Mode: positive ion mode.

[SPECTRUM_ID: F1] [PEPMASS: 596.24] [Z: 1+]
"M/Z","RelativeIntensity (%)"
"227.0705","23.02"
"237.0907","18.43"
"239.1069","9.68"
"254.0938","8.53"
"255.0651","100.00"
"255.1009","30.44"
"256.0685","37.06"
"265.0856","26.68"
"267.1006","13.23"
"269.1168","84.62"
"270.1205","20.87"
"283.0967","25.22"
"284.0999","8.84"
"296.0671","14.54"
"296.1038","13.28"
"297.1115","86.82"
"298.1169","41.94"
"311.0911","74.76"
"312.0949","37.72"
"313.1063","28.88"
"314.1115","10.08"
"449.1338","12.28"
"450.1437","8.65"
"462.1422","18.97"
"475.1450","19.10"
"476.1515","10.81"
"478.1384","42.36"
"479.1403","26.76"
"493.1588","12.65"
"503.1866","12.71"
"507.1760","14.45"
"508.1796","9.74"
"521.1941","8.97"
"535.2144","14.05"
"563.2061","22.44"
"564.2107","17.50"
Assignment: Best ion formula, uncertain: C36H35O8+. The selected precursor is its M+1 isotope peak. Eluted at 5.3 min.

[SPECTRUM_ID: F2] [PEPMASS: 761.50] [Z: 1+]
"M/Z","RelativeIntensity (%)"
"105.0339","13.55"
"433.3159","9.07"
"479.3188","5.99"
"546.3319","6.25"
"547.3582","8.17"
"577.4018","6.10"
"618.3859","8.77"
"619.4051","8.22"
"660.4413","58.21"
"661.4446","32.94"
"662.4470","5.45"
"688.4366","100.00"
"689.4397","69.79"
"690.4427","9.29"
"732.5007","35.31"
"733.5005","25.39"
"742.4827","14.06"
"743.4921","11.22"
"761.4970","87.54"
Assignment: Likely Ternatin, CCC(C)C1NC(=O)C(C(O)C(C)C)NC(=O)C(C)N(C)C(=O)C(C)N(C)C(=O)C(CC(C)C)NC(=O)C(CC(C)C)N(C)C(=O)C(C)N(C)C1=O or a close isomer (C37H67N7O8, [M+Na]+). The selected precursor is its M+1 isotope peak. Eluted at 5.4 min.

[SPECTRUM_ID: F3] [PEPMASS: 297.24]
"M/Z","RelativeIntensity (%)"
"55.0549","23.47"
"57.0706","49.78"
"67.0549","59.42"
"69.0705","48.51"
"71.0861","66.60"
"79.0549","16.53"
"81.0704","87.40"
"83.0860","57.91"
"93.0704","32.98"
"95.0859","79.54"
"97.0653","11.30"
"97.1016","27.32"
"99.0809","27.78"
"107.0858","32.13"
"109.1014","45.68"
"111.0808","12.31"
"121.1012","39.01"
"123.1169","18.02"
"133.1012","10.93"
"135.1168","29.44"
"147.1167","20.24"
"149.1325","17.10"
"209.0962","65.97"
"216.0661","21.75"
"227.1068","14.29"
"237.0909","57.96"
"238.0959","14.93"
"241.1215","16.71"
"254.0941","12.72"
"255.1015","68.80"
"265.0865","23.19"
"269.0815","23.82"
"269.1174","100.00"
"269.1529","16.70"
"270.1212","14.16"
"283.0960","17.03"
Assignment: Fragments with one fitting formula: 95.0859 C7H11+, 93.0704 C7H9+, 83.0860 C6H11+, 81.0704 C6H9+, 71.0861 C5H11+, 69.0705 C5H9+, 67.0549 C5H7+, 57.0706 C4H9+. Formula: undetermined. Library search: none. Eluted at 5.5 min.

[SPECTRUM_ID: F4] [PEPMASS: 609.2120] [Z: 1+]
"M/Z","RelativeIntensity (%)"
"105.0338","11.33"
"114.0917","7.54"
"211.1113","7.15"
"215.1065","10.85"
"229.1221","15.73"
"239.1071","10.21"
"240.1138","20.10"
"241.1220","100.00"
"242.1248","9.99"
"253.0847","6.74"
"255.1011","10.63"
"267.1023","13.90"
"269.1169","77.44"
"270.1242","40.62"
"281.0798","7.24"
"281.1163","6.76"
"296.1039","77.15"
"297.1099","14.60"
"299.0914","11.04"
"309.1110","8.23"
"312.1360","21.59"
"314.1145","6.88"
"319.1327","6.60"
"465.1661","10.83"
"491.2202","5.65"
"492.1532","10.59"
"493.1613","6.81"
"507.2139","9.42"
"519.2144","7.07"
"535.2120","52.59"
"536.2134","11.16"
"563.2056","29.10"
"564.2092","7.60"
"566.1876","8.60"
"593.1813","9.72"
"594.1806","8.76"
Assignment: Formula: undetermined. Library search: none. Eluted at 5.4 min.

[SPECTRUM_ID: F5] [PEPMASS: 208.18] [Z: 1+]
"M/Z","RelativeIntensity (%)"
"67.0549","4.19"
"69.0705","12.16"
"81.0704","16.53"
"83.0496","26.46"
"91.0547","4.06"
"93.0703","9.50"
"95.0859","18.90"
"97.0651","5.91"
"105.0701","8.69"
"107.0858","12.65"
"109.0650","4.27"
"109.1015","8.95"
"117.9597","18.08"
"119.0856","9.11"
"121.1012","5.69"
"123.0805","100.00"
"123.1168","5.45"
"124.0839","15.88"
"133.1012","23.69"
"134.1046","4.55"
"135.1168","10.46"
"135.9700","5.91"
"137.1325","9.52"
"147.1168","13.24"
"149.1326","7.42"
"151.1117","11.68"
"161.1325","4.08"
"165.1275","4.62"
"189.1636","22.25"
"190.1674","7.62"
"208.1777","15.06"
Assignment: Fragments with one fitting formula: 147.1168 C11H15+, 137.1325 C10H17+, 135.1168 C10H15+, 133.1012 C10H13+, 107.0858 C8H11+, 95.0859 C7H11+, 81.0704 C6H9+, 69.0705 C5H9+. Formula: undetermined. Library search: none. Eluted at 5.4 min.

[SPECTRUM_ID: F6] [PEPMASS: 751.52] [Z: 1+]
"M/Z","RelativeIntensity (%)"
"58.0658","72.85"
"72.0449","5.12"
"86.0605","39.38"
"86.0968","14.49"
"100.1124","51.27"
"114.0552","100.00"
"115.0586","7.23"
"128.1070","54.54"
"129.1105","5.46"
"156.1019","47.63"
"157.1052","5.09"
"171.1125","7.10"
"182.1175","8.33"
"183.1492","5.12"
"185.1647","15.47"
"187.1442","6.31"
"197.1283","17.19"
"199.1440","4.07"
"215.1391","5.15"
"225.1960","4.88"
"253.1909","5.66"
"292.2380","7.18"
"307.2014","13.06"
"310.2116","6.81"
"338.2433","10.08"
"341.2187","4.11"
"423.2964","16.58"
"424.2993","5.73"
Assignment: Best ion formula, uncertain: C38H68N7O8+. The selected precursor is its M+1 isotope peak. Eluted at 5.5 min.

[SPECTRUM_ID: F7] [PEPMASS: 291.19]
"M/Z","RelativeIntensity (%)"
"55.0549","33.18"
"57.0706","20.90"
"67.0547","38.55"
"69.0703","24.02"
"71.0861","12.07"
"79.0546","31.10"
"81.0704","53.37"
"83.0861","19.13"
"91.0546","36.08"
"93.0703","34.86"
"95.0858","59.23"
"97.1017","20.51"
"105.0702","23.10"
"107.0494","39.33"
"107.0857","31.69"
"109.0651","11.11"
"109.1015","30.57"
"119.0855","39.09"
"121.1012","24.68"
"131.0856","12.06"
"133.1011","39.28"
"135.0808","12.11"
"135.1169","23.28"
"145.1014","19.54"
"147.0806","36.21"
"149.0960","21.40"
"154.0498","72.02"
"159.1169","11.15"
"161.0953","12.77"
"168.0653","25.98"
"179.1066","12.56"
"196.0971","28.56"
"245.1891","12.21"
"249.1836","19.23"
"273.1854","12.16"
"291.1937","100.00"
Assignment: Fragments with one fitting formula: 133.1011 C10H13+, 119.0855 C9H11+, 95.0858 C7H11+, 93.0703 C7H9+, 91.0546 C7H7+, 81.0704 C6H9+, 67.0547 C5H7+, 55.0549 C4H7+. Possible markers: 91.0546 (benzyl or tropylium). Formula: undetermined. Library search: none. Eluted at 5.4 min.

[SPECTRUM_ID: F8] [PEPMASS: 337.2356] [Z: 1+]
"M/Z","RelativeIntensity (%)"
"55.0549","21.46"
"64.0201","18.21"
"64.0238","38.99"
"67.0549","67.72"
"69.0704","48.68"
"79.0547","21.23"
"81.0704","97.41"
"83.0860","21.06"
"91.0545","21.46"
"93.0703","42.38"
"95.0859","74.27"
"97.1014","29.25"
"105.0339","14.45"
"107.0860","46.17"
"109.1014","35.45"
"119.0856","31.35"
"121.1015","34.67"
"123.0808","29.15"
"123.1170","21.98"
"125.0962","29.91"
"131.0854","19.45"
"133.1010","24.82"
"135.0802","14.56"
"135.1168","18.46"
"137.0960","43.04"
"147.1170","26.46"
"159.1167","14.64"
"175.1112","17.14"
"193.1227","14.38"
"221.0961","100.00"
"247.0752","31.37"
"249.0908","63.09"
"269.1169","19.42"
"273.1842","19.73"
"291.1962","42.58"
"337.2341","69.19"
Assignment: Fragments with one fitting formula: 121.1015 C9H13+, 109.1014 C8H13+, 107.0860 C8H11+, 95.0859 C7H11+, 93.0703 C7H9+, 81.0704 C6H9+, 69.0704 C5H9+, 67.0549 C5H7+. Formula: undetermined. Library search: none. Eluted at 5.4 min.

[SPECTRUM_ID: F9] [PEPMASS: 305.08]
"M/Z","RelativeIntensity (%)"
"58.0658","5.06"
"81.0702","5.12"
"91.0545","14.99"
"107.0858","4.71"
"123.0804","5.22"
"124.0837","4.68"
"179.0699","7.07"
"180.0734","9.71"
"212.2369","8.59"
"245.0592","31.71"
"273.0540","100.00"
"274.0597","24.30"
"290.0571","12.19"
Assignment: Fragments with one fitting formula: 91.0545 C7H7+, 81.0702 C6H9+, 58.0658 C3H8N+. Formula: undetermined. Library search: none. Eluted at 5.4 min.

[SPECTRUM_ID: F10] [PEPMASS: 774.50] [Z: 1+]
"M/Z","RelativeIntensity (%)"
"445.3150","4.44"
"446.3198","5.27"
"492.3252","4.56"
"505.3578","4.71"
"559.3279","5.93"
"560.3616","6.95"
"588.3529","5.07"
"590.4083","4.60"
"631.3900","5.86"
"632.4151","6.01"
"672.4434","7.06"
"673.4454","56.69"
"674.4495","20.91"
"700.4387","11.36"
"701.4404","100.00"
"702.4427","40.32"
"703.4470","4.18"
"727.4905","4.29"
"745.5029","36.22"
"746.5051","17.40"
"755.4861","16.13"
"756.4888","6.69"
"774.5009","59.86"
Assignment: Tentatively Comptonellin A, C=CC(C)CC1NC(=O)C(CC(C)C)N(C)C(=O)C(C)N(C)C(=O)C(C(C)CC)NC(=O)C(C(O)C(C)C)NC(=O)C(C)N(C)C(=O)C(C)N(C)C1=O or a related isomer (C38H67N7O8, [M+Na]+). The selected precursor is its M+2 isotope peak. Eluted at 5.5 min.

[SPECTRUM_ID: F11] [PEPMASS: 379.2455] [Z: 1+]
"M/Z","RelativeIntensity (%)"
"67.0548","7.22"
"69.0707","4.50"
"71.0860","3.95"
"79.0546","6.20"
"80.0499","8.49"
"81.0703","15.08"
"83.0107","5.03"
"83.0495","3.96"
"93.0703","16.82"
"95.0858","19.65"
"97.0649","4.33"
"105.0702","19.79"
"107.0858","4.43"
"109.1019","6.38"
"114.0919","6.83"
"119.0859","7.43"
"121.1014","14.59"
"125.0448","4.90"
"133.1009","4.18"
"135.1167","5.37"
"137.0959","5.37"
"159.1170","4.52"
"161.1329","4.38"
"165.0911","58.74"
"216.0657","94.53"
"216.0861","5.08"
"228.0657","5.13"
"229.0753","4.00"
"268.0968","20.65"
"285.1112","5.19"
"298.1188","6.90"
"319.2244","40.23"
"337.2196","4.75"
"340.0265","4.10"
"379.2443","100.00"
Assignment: Fragments with one fitting formula: 121.1014 C9H13+, 119.0859 C9H11+, 105.0702 C8H9+, 95.0858 C7H11+, 93.0703 C7H9+, 81.0703 C6H9+, 80.0499 C5H6N+, 67.0548 C5H7+. Formula: undetermined. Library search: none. Eluted at 5.5 min.

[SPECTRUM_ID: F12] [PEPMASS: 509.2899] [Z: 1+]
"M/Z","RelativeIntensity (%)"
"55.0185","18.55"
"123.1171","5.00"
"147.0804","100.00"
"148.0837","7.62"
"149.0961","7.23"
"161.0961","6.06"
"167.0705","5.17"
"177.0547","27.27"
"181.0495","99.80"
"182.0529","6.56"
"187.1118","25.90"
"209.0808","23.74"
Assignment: Fragments with one fitting formula: 55.0185 C3H3O+. Formula: undetermined. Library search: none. Eluted at 5.3 min.

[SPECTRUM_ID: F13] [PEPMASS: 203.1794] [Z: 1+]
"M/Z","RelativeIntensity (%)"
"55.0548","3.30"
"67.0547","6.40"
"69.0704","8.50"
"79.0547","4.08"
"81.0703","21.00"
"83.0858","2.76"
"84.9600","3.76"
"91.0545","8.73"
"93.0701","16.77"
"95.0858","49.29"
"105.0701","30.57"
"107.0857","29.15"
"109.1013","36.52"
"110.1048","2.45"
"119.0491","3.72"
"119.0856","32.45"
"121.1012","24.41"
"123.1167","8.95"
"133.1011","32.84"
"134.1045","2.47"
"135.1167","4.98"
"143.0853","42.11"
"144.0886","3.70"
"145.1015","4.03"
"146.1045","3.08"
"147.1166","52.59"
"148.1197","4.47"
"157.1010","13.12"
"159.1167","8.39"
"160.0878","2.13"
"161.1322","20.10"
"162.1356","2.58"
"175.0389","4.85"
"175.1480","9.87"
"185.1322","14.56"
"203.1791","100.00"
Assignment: Fragments with one fitting formula: 147.1166 C11H15+, 133.1011 C10H13+, 121.1012 C9H13+, 119.0856 C9H11+, 109.1013 C8H13+, 107.0857 C8H11+, 105.0701 C8H9+, 95.0858 C7H11+. Formula: undetermined. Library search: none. Eluted at 5.4 min.

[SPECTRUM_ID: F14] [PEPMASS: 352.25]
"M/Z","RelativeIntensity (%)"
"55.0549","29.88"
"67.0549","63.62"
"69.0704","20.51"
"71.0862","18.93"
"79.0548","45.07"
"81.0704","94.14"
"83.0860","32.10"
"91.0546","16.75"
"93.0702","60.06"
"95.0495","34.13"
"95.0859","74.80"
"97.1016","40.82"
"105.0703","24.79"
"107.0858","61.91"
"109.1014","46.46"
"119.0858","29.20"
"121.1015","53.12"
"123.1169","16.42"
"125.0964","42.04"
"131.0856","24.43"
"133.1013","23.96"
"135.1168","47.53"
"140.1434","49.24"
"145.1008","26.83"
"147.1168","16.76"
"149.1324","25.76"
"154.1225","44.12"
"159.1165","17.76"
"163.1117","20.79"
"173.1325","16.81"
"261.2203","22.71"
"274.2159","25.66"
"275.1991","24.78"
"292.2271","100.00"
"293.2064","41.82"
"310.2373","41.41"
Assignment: Fragments with one fitting formula: 140.1434 C9H18N+, 135.1168 C10H15+, 121.1015 C9H13+, 107.0858 C8H11+, 95.0859 C7H11+, 93.0702 C7H9+, 81.0704 C6H9+, 67.0549 C5H7+. Formula: undetermined. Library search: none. Eluted at 5.4 min.

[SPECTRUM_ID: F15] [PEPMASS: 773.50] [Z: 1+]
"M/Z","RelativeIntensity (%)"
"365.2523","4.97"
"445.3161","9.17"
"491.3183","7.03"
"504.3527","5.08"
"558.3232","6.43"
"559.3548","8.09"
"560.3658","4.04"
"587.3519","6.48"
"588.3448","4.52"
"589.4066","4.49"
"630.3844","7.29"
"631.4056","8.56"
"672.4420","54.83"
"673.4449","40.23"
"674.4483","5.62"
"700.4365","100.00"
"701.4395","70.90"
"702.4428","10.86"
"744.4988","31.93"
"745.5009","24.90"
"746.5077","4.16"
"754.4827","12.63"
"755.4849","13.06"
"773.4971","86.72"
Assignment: Tentatively Comptonellin A, C=CC(C)CC1NC(=O)C(CC(C)C)N(C)C(=O)C(C)N(C)C(=O)C(C(C)CC)NC(=O)C(C(O)C(C)C)NC(=O)C(C)N(C)C(=O)C(C)N(C)C1=O or a related isomer (C38H67N7O8, [M+Na]+). The selected precursor is its M+1 isotope peak. Eluted at 5.5 min.

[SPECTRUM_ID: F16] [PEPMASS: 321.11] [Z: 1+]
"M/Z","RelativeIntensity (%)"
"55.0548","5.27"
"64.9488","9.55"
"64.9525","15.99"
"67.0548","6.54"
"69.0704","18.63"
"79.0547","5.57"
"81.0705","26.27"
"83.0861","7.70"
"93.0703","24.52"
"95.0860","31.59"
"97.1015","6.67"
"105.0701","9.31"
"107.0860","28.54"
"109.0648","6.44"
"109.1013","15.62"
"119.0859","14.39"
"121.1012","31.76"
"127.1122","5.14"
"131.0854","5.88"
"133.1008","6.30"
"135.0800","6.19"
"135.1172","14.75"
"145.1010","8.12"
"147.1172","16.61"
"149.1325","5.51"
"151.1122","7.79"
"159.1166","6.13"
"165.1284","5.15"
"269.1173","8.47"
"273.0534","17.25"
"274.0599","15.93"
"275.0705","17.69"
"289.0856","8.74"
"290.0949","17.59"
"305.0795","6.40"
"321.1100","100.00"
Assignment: Fragments with one fitting formula: 147.1172 C11H15+, 121.1012 C9H13+, 109.1013 C8H13+, 107.0860 C8H11+, 95.0860 C7H11+, 93.0703 C7H9+, 81.0705 C6H9+, 69.0704 C5H9+. Formula: undetermined. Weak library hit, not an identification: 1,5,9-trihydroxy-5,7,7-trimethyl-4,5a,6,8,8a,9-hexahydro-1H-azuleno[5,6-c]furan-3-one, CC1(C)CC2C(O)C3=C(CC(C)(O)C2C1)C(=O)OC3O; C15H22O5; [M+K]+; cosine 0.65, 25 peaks. Eluted at 5.5 min.

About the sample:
Sample origin: Euphorbiaceae
Acquired on: Q-Exactive Plus
Preparation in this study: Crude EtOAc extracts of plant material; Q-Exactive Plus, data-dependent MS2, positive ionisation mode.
Material: plant crude extract
Setting: New Caledonia
Extract: ethyl acetate
Method: Q-Exactive Plus, ddMS2, positive mode
Title: New Caledonian Euphorbiaceae part1
